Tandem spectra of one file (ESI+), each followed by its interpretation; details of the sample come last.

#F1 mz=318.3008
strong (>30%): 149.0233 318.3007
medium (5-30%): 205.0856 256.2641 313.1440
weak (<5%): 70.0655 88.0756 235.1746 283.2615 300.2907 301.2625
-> Composition C18H40NO3+; not identified further. Retention 1.1 min.

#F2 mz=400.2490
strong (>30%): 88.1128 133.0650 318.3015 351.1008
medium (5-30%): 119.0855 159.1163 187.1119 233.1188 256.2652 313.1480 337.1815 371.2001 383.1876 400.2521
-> Fragments with one fitting formula: 159.1163 C12H15+, 119.0855 C9H11+, 88.1128 C5H14N+. Retention 1.1 min.

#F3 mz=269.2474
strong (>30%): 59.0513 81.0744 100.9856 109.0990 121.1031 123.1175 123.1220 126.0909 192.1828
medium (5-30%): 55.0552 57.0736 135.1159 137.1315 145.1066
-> Best ion formula, uncertain: C17H33O2+. Much of the strong signal is not assigned to this ion. Retention 1.1 min.

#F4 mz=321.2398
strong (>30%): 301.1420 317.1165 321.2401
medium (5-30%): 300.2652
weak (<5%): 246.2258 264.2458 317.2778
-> Composition C18H34NaO3+; not identified further. Another ion of the same compound would help confirm this. Much of the strong signal is not assigned to this ion. Retention 1.1 min.

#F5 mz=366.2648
strong (>30%): 88.1128 [C5H14N+]
medium (5-30%): 301.1406 321.2393 337.2164 366.2638 [C21H36NO4+ precursor]
weak (<5%): 300.2645 317.1168 337.1868 339.1732
-> Best ion formula, uncertain: C21H36NO4+. This scan alone may not settle the call. Retention 1.1 min.

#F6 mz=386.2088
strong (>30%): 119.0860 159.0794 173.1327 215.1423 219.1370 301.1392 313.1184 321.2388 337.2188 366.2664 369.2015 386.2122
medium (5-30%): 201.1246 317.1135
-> Fragments with one fitting formula: 173.1327 C13H17+, 119.0860 C9H11+. Retention 1.1 min.

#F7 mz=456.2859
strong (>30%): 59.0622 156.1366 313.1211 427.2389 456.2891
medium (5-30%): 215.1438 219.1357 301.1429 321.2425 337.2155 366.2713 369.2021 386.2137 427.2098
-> Unassigned. Retention 1.1 min.

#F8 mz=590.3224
strong (>30%): 456.2854 590.3238 [C30H50NNaO7P+ precursor]
medium (5-30%): 146.9825 [C2H5NaO4P+] 156.1381 [C9H18NO+] 313.1177 [C13H23NaO5P+] 369.2010 407.2554 415.2166 427.2343 471.2806 488.3091 488.3594 531.2473 [C27H41NaO7P+ (loss of C3H9N)]
weak (<5%): 301.1419
-> A weak lead: LPC 22:6, C30H50NO7P, [M+Na]+. This scan alone may not settle the call. Retention 1.1 min.

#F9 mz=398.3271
strong (>30%): 119.0846 [C9H11+] 133.0645 [C9H9O+] 135.0802 [C9H11O+] 136.0835 207.1010 [C12H15O3+ (loss of C11H29NO)] 208.1038 263.1278 264.1297
medium (5-30%): 120.0894 134.0665 145.0993 157.1000 199.1117 [C14H15O+ (loss of C9H29NO3)] 398.3278 [C23H44NO4+ precursor]
-> Best ion formula, uncertain: C23H44NO4+. Retention 1.2 min.

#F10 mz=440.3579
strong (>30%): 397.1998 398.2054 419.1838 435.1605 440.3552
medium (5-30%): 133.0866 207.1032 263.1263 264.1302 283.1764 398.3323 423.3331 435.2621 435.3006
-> Best ion formula, uncertain: C22H50NO7+. This scan alone may not settle the call. Much of the strong signal is not assigned to this ion. Retention 1.2 min.

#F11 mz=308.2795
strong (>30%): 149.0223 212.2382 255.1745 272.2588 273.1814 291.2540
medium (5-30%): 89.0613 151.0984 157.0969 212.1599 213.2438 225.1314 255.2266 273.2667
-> Best ion formula, uncertain: C16H38NO4+. This spectrum alone may not be enough to confirm it. Retention 1.2 min.

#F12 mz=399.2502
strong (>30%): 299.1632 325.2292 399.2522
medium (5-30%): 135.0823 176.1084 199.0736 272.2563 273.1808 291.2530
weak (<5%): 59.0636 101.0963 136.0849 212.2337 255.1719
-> Composition C18H40O7P+; not identified further. Retention 1.2 min.

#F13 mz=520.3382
strong (>30%): 184.0737 [C5H15NO4P+] 325.2314 399.2518 [C18H40O7P+ (loss of C8H11N)] 481.2052 520.3417 [C26H51NO7P+ precursor]
medium (5-30%): 176.1040 199.0745 [C13H11O2+] 291.2535 [C16H35O4+] 299.1636 [C12H28O6P+] 399.2042 481.2456 502.3343 503.2290
weak (<5%): 272.2575 [C16H34NO2+]
-> C26H51NO7P+; most likely C26H50NO7P as [M+H]+. No structure assigned. This scan alone may not settle the call. Retention 1.2 min.

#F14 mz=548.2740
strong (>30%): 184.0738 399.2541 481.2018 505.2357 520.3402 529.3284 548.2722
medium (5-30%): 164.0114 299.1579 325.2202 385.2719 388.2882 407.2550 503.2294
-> Composition C27H44NNaO7P+; not identified further. Another ion of the same compound would help confirm this. Retention 1.2 min.

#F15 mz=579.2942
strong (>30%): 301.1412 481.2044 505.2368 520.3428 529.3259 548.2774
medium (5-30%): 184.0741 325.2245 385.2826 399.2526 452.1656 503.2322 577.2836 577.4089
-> Best ion formula, uncertain: C32H44NaO8+. Retention 1.2 min.

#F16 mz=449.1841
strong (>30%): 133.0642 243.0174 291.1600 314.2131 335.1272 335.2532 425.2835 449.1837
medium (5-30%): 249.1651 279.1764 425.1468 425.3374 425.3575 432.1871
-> Candidate ion formulas, none certain: C22H30N2O6P+ (59% of fragment height). Retention 1.3 min.

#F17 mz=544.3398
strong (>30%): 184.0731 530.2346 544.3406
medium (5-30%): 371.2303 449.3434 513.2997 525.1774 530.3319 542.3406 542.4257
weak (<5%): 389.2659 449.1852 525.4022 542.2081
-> C28H51NO7P+; most likely C28H50NO7P as [M+H]+. No structure assigned. Retention 1.3 min.

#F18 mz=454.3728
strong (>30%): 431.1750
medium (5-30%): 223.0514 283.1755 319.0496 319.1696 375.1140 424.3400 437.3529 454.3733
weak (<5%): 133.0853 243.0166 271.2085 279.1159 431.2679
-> Best ion formula, uncertain: C23H52NO7+. This scan alone may not settle the call. Much of the strong signal is not assigned to this ion. Retention 1.3 min.

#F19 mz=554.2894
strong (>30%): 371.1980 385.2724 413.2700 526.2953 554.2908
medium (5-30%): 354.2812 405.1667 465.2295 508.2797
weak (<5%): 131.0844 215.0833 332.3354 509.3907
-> Losses from the precursor: CO to 526.2953, C2H8NO4P to 413.2700. Retention 1.3 min.

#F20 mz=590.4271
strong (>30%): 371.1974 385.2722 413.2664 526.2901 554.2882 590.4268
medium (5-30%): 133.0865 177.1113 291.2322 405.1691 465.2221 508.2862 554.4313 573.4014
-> Best ion formula, uncertain: C31H60NO9+. Much of the strong signal is not assigned to this ion. Retention 1.3 min.

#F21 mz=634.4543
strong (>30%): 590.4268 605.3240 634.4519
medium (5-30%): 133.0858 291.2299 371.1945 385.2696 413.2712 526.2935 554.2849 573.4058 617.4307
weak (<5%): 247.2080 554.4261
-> Best ion formula, uncertain: C33H64NO10+. This scan alone may not settle the call. Retention 1.3 min.

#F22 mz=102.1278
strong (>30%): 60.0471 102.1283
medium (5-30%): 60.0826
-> Best ion formula, uncertain: C6H16N+. Much of the strong signal is not assigned to this ion. Retention 1.4 min.

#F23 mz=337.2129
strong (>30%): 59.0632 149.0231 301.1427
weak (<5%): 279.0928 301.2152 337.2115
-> Reads as metal adduct ion. Retention 1.4 min.

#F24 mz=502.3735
strong (>30%): 358.3689 [C22H48NO2+ (loss of C5H4O5)] 447.1703 485.3490 [C27H49O7+ (loss of NH3)] 502.3718 [C27H52NO7+ precursor]
medium (5-30%): 133.0872 281.2108 [C17H29O3+] 285.1743 291.2360 303.1887 309.2072 341.0951 359.2055 [C18H31O7+ (loss of C9H21N)] 447.2812 485.2842
-> Best ion formula, uncertain: C27H52NO7+. Retention 1.4 min.

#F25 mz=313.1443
strong (>30%): 91.0550 [C7H7+] 149.0233 [C8H5O3+ (loss of C11H16O)] 273.1800
medium (5-30%): 205.0856 [C12H13O3+ (loss of C7H8O)] 227.1969 243.1877 256.2386 257.2133 273.1040 285.1689 303.1848 308.1976 308.2463 313.1398 [C19H21O4+ precursor]
-> Tentatively Benzyl butyl phthalate, CCCCOC(=O)c1ccccc1C(=O)OCc1ccccc1 or a related isomer (C19H20O4, [M+H]+). Retention 1.5 min.
Ranked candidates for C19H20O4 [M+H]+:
Benzyl butyl phthalate, CCCCOC(=O)c1ccccc1C(=O)OCc1ccccc1 0.58
not listed 0.42

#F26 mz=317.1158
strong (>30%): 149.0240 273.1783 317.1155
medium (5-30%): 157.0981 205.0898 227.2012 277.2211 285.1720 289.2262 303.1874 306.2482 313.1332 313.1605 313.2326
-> Composition C16H22KO4+; not identified further. This scan alone may not settle the call. Retention 1.5 min.

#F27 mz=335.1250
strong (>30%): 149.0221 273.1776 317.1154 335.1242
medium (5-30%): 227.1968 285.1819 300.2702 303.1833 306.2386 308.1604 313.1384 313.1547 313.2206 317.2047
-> Best ion formula, uncertain: C16H24KO5+. Another ion of the same compound would help confirm this. Retention 1.5 min.

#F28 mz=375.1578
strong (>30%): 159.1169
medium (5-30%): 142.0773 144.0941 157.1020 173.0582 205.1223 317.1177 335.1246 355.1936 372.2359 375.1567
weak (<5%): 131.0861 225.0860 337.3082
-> Fragments with one fitting formula: 159.1169 C12H15+, 157.1020 C12H13+. Retention 1.5 min.

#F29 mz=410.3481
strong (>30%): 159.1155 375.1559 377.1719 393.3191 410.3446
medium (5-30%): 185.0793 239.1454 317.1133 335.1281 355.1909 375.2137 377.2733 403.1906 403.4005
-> Best ion formula, uncertain: C21H48NO6+. This scan alone may not settle the call. Much of the strong signal is not assigned to this ion. Retention 1.5 min.

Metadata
Organism or sample type: Mus musculus
Genotype: Abca1/Abcg1 double knockout, cone specific
Material: retinal tissue
Time: 1 year old
Project: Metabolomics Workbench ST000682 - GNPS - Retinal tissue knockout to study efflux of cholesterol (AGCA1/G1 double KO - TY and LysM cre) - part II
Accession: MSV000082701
